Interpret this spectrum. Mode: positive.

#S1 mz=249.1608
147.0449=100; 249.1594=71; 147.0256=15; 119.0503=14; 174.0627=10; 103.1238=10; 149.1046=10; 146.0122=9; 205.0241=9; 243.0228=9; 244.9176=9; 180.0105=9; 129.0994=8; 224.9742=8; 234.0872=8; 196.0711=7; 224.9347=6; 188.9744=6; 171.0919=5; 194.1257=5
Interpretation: Ion formula probably C14H21N2O2+. Possibly formed in the source. Observed at 114 s.

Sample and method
Organism or sample type: Homo sapiens
Instrument: impact
Extract: ethanol-water (9:1)
Material: feces
Method: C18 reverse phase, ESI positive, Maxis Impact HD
Time: day 6
Clinical group: healthy
Project: Malawi Legume Study
Keywords: Stool, metabolomics
